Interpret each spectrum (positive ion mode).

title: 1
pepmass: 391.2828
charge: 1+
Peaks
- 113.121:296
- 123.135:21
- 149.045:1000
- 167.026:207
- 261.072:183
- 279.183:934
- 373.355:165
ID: Likely siloxane background ion. Estimated probability 0.95. RT = 2169 s

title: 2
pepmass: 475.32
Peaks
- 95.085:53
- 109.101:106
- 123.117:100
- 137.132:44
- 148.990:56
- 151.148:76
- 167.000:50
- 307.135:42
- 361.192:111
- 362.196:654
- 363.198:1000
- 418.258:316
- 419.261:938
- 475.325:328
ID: Fragments with one fitting formula: 151.148 C11H19+, 123.117 C9H15+, 109.101 C8H13+, 95.085 C7H11+. RT = 2197 s

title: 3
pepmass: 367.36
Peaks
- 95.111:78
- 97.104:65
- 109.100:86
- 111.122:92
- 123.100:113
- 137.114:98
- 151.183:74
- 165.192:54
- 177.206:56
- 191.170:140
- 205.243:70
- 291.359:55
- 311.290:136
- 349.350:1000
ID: Fragments with one fitting formula: 109.100 C8H13+. RT = 2187 s

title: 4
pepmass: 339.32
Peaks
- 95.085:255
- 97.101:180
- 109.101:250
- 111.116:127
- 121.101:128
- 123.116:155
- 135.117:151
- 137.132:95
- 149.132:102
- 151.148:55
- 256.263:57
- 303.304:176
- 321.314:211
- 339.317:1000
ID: Fragments with one fitting formula: 137.132 C10H17+, 135.117 C10H15+, 123.116 C9H15+, 121.101 C9H13+, 111.116 C8H15+, 109.101 C8H13+, 97.101 C7H13+, 95.085 C7H11+. RT = 1963 s

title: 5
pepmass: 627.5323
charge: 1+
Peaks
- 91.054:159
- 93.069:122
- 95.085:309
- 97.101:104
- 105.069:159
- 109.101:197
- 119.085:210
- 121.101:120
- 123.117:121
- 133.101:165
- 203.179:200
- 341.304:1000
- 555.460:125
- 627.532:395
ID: Fragments with one fitting formula: 133.101 C10H13+, 123.117 C9H15+, 121.101 C9H13+, 119.085 C9H11+, 109.101 C8H13+, 105.069 C8H9+, 97.101 C7H13+, 95.085 C7H11+, 93.069 C7H9+, 91.054 C7H7+. Possible markers: 91.054 (benzyl or tropylium). RT = 1945 s

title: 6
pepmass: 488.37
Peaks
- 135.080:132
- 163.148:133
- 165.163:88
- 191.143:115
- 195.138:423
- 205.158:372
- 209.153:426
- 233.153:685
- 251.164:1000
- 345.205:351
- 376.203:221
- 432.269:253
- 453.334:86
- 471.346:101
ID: Fragments with one fitting formula: 165.163 C12H21+, 163.148 C12H19+, 135.080 C9H11O+. RT = 1988 s

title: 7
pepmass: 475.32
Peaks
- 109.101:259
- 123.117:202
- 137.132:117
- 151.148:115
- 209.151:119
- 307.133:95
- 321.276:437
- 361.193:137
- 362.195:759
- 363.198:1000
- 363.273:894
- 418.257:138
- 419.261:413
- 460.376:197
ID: Fragments with one fitting formula: 151.148 C11H19+, 137.132 C10H17+, 123.117 C9H15+, 109.101 C8H13+. RT = 2074 s

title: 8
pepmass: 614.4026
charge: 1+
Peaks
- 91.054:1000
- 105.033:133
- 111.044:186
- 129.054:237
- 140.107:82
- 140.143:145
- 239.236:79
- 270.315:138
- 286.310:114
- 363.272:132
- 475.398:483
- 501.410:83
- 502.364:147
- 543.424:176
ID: Fragments with one fitting formula: 140.143 C9H18N+, 140.107 C8H14NO+, 129.054 C6H9O3+, 111.044 C6H7O2+, 91.054 C7H7+. Possible markers: 91.054 (benzyl or tropylium). RT = 1982 s

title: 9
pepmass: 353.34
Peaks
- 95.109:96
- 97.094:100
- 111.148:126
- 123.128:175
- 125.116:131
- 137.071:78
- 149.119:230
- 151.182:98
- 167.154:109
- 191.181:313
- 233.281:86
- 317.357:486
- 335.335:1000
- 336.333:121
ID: Fragments with one fitting formula: 137.071 C7H9N2O+. RT = 2006 s

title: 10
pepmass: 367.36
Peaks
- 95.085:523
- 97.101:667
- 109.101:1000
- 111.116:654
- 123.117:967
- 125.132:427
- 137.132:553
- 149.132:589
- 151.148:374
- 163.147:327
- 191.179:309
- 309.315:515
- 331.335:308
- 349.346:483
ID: Fragments with one fitting formula: 163.147 C12H19+, 151.148 C11H19+, 149.132 C11H17+, 137.132 C10H17+, 125.132 C9H17+, 123.117 C9H15+, 111.116 C8H15+, 109.101 C8H13+, 97.101 C7H13+, 95.085 C7H11+. RT = 2116 s

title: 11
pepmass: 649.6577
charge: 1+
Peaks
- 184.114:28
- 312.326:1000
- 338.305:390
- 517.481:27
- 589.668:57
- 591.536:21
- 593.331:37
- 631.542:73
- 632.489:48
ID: Unknown. RT = 2125 s

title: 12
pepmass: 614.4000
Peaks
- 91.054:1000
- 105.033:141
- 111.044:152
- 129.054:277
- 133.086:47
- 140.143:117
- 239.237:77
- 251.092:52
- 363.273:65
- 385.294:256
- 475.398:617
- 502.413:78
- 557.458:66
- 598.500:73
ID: Fragments with one fitting formula: 140.143 C9H18N+, 129.054 C6H9O3+, 111.044 C6H7O2+, 91.054 C7H7+. Possible markers: 91.054 (benzyl or tropylium). RT = 2057 s

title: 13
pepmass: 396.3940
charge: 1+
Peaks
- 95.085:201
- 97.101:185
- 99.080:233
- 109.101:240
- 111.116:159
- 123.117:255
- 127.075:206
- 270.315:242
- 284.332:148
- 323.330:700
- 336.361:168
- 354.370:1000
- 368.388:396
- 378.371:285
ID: Fragments with one fitting formula: 127.075 C7H11O2+, 123.117 C9H15+, 111.116 C8H15+, 109.101 C8H13+, 97.101 C7H13+, 95.085 C7H11+. RT = 2179 s

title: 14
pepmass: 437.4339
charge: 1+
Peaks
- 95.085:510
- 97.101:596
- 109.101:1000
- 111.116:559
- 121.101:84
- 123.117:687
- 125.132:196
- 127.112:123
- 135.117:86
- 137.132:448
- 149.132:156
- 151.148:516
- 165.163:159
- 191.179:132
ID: Fragments with one fitting formula: 165.163 C12H21+, 151.148 C11H19+, 149.132 C11H17+, 137.132 C10H17+, 135.117 C10H15+, 127.112 C8H15O+, 125.132 C9H17+, 123.117 C9H15+, 121.101 C9H13+, 111.116 C8H15+, 109.101 C8H13+, 97.101 C7H13+, 95.085 C7H11+. RT = 2171 s

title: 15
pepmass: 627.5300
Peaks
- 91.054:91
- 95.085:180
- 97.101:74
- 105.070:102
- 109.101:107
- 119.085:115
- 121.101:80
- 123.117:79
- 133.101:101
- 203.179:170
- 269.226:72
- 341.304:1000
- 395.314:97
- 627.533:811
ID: Fragments with one fitting formula: 133.101 C10H13+, 123.117 C9H15+, 121.101 C9H13+, 119.085 C9H11+, 109.101 C8H13+, 105.070 C8H9+, 97.101 C7H13+, 95.085 C7H11+, 91.054 C7H7+. RT = 2073 s

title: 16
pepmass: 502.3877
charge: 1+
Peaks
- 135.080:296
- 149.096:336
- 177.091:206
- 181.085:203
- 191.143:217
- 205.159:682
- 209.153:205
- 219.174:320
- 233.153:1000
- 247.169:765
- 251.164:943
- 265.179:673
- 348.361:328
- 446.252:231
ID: Fragments with one fitting formula: 149.096 C10H13O+, 135.080 C9H11O+. RT = 1989 s

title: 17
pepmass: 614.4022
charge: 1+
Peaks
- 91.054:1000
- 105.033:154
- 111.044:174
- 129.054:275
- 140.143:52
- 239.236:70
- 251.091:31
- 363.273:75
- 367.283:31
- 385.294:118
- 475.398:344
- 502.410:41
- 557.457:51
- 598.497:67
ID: Fragments with one fitting formula: 140.143 C9H18N+, 129.054 C6H9O3+, 91.054 C7H7+. Possible markers: 91.054 (benzyl or tropylium). RT = 2143 s

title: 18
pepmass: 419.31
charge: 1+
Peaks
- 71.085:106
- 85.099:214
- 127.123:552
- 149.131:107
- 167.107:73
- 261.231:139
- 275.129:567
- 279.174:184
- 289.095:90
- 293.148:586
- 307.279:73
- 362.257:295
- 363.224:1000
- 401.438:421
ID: Fragments with one fitting formula: 167.107 C10H15O2+, 127.123 C7H15N2+, 71.085 C5H11+. RT = 2101 s

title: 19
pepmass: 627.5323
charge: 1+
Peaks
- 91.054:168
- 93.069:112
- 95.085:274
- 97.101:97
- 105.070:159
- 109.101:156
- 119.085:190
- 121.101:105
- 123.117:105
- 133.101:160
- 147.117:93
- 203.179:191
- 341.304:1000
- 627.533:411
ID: Fragments with one fitting formula: 147.117 C11H15+, 133.101 C10H13+, 123.117 C9H15+, 121.101 C9H13+, 119.085 C9H11+, 109.101 C8H13+, 105.070 C8H9+, 97.101 C7H13+, 95.085 C7H11+, 93.069 C7H9+, 91.054 C7H7+. Possible markers: 91.054 (benzyl or tropylium). RT = 2195 s

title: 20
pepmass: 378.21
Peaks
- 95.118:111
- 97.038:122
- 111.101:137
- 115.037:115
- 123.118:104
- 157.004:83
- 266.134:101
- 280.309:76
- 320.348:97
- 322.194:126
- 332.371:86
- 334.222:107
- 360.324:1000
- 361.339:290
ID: Not annotated. RT = 2049 s

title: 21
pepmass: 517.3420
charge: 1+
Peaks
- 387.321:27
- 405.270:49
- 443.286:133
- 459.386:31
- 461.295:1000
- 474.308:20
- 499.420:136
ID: No annotation. RT = 2008 s

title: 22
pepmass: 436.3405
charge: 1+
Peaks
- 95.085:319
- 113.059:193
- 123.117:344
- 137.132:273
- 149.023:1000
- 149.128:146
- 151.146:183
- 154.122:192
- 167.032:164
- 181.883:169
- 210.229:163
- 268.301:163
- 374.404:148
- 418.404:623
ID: Fragments with one fitting formula: 154.122 C9H16NO+, 149.128 C6H17N2O2+, 137.132 C10H17+, 123.117 C9H15+, 95.085 C7H11+. RT = 1997 s

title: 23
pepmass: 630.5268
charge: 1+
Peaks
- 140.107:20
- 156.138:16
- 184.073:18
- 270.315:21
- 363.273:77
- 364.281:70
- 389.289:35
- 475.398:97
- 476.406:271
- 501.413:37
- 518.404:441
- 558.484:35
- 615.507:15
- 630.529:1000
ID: Unknown. RT = 1947 s

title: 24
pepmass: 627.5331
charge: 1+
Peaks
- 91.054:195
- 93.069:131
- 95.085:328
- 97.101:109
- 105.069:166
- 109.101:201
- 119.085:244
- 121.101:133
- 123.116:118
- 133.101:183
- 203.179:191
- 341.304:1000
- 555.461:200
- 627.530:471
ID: Fragments with one fitting formula: 133.101 C10H13+, 123.116 C9H15+, 121.101 C9H13+, 119.085 C9H11+, 109.101 C8H13+, 105.069 C8H9+, 97.101 C7H13+, 95.085 C7H11+, 93.069 C7H9+, 91.054 C7H7+. Possible markers: 91.054 (benzyl or tropylium). RT = 2004 s

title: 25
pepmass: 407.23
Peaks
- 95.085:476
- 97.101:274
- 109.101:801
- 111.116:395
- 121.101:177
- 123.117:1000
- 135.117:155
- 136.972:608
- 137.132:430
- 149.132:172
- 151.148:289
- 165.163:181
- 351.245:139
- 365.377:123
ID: Fragments with one fitting formula: 165.163 C12H21+, 151.148 C11H19+, 149.132 C11H17+, 137.132 C10H17+, 135.117 C10H15+, 123.117 C9H15+, 121.101 C9H13+, 111.116 C8H15+, 109.101 C8H13+, 97.101 C7H13+, 95.085 C7H11+. RT = 1955 s

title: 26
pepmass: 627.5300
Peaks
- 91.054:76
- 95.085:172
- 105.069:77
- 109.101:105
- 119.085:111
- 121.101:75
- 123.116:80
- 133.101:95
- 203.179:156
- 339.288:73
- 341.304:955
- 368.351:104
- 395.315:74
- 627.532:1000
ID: Fragments with one fitting formula: 133.101 C10H13+, 123.116 C9H15+, 121.101 C9H13+, 119.085 C9H11+, 109.101 C8H13+, 105.069 C8H9+, 95.085 C7H11+, 91.054 C7H7+. RT = 2137 s

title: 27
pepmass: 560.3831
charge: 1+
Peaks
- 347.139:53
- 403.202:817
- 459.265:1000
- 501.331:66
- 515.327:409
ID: Not annotated. RT = 1953 s

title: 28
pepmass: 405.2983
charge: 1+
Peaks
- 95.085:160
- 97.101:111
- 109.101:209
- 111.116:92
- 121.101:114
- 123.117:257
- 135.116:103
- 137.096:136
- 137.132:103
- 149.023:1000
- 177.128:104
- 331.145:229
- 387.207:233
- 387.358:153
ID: Fragments with one fitting formula: 137.132 C10H17+, 137.096 C9H13O+, 135.116 C10H15+, 123.117 C9H15+, 121.101 C9H13+, 111.116 C8H15+, 109.101 C8H13+, 97.101 C7H13+, 95.085 C7H11+. RT = 2000 s

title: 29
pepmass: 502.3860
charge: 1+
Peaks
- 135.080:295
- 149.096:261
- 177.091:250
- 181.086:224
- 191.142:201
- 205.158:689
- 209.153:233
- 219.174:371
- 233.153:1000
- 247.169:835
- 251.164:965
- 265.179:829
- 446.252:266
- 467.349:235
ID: Fragments with one fitting formula: 149.096 C10H13O+, 135.080 C9H11O+. RT = 2054 s

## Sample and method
Sample origin: Homo sapiens
Mass spectrometer: LTQ Orbitrap Velos
Time: 24 h
Material: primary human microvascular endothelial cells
Extract: MPLEx chloroform phase (lipids)
Treatment: mock infection
Method: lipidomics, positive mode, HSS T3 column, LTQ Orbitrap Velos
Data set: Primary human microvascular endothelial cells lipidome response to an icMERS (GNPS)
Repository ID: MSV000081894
